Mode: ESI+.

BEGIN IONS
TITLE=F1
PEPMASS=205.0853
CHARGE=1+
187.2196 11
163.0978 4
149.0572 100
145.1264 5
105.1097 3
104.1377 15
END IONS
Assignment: Best ion formula, uncertain: C12H13O3+. A better scan would help confirm this. Much of the strong signal is not assigned to this ion. Eluted at 23.6 min.

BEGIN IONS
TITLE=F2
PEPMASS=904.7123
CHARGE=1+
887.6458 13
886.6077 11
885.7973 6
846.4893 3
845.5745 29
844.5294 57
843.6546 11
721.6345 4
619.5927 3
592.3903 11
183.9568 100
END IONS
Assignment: Best ion formula, uncertain: C54H99NO7P+. A better scan would help confirm this. Eluted at 23.9 min.

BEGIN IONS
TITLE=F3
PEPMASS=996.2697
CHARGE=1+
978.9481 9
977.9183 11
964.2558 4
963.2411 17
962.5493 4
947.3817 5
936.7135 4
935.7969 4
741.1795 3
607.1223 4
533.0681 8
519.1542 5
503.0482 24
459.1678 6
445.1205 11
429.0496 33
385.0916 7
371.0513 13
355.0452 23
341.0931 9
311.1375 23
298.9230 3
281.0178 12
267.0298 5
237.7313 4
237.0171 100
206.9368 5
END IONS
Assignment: Likely siloxane background ion. A better scan would help confirm this. Eluted at 23.7 min.

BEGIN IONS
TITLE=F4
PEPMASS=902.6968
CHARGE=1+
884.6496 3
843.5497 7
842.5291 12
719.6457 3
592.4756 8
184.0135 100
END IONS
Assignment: Best ion formula, uncertain: C54H97NO7P+. A better scan would help confirm this. Eluted at 23.6 min.

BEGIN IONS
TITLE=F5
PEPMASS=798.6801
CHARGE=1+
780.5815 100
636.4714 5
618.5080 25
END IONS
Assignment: The ion is C47H92NO8+. A better scan would help confirm this. Much of the strong signal is not assigned to this ion. Eluted at 24.0 min.

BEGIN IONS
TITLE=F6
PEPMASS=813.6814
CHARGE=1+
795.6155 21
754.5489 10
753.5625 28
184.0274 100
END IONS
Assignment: Probably SM 42:2;O2, C47H93N2O6P, as [M+H]+. A better scan would help confirm this. Eluted at 23.6 min.

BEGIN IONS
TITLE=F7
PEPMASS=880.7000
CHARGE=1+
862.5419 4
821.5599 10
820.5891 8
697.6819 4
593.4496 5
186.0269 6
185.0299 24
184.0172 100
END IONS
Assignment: Best ion formula, uncertain: C52H97NO7P+. The selected precursor is its M+2 isotope peak. Eluted at 23.9 min.

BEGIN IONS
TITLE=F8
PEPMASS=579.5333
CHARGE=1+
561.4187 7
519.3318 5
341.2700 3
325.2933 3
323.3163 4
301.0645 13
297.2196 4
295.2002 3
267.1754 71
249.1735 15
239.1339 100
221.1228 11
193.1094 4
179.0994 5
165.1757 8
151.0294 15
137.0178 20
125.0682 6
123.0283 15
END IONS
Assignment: The ion is C37H71O4+. A better scan would help confirm this. Eluted at 24.1 min.

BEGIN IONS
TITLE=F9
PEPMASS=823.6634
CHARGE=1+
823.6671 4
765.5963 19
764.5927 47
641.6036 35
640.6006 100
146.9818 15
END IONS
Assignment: C46H93N2NaO6P+; most likely C46H93N2O6P as [M+Na]+. No structure assigned. Eluted at 23.7 min.
Peak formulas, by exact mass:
- 823.6671 = C46H93N2NaO6P+ (precursor)
- 764.5927 = C43H84NNaO6P+
- 146.9818 = C2H5NaO4P+

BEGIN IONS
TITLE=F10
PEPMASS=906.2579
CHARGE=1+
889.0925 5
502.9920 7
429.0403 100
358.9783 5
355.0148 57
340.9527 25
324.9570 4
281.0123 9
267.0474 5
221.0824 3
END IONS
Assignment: Likely siloxane background ion. A better scan would help confirm this. Eluted at 24.1 min.

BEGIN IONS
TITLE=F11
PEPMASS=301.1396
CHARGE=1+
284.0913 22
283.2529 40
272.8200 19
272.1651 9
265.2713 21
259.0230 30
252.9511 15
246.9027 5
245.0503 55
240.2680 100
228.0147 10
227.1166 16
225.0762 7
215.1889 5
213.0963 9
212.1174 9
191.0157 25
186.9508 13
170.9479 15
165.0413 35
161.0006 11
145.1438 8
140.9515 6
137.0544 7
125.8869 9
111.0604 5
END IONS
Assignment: The ion is C16H22NaO4+. This ion alone may not settle the call. Eluted at 24.1 min.

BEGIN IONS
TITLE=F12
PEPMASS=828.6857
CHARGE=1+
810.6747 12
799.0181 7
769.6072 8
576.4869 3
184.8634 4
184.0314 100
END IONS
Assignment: C48H95NO7P+; most likely C48H94NO7P as [M+H]+. No structure assigned. A better scan would help confirm this. Eluted at 24.1 min.
Peak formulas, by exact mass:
- 810.6747 = C48H93NO6P+
- 769.6072 = C45H86O7P+

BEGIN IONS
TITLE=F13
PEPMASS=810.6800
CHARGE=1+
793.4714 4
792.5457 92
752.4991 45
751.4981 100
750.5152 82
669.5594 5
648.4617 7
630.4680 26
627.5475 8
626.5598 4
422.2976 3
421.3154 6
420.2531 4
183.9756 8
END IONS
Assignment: Best ion formula, uncertain: C48H92NO8+. A better scan would help confirm this. Much of the strong signal is not assigned to this ion. Eluted at 23.7 min.

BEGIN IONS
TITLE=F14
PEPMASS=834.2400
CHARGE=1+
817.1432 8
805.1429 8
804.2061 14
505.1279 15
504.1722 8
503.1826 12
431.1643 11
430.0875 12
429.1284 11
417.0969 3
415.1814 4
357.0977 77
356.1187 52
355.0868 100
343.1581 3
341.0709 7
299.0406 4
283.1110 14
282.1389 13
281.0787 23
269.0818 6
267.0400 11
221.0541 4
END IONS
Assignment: Likely siloxane background ion. A better scan would help confirm this. Eluted at 23.5 min.

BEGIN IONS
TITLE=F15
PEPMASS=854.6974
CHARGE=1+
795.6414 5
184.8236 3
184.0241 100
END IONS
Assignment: Best ion formula, uncertain: C50H97NO7P+. A better scan would help confirm this. Eluted at 24.0 min.

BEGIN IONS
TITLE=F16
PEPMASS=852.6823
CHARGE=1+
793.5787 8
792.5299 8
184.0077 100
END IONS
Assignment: Best ion formula, uncertain: C50H95NO7P+. A better scan would help confirm this. Eluted at 24.0 min.

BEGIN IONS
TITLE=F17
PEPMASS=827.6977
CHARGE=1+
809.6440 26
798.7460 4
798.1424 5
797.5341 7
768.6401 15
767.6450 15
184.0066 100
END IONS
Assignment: Tentatively the lipid SM 43:2;O2 (C48H95N2O6P, [M+H]+). A better scan would help confirm this. Eluted at 23.8 min.

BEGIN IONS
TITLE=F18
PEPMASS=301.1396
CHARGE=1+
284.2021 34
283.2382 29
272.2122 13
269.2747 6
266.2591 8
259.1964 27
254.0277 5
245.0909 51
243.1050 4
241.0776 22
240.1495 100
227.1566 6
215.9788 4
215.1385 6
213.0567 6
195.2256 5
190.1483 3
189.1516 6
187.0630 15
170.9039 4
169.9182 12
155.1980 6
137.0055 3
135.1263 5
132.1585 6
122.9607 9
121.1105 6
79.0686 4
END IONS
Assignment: The ion is C16H22NaO4+. This ion alone may not settle the call. Eluted at 23.6 min.

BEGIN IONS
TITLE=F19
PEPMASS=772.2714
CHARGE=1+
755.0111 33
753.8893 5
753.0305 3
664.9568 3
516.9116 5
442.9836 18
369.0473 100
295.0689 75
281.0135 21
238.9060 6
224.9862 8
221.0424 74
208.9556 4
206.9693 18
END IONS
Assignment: Likely siloxane background ion. A better scan would help confirm this. Eluted at 23.8 min.

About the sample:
Organism: Homo sapiens
Acquired on: LTQ Velos ETD
Method: LC-MS/MS lipidomics positive mode
Clinical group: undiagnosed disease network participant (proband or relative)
Material: blood plasma
Study: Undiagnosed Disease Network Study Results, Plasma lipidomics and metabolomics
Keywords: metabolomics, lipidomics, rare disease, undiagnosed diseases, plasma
